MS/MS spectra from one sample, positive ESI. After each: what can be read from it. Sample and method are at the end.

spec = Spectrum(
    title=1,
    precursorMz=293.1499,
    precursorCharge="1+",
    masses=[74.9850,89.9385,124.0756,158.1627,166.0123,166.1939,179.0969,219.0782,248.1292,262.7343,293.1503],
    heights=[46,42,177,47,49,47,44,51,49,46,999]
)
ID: Best ion formula, uncertain: C15H21N2O4+. Retention time: 4.2 min.

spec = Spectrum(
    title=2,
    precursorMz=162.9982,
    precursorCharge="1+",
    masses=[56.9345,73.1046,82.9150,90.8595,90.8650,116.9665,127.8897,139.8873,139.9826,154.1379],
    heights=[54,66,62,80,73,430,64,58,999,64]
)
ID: Likely inorganic or metal-containing ion. Retention time: 4.3 min.

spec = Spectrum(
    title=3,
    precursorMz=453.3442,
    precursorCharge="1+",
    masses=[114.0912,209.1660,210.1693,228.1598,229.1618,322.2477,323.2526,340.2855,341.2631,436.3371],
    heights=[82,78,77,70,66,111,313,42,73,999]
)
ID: Best ion formula, uncertain: C24H45N4O4+. Retention time: 4.5 min.

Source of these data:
Listed for the study as a whole: Synechococcus, environmental samples
MS platform: LTQ Orbitrap Elite
Preparation in this study: Solid-phase extraction (PPL) of dissolved organic matter; LC-MS/MS on LTQ Orbitrap Elite in positive mode.
Method: LTQ Orbitrap Elite, positive mode, MS2
Project: DOM Interlab-LC-MS 2021 Lab 04
Keywords: DOM
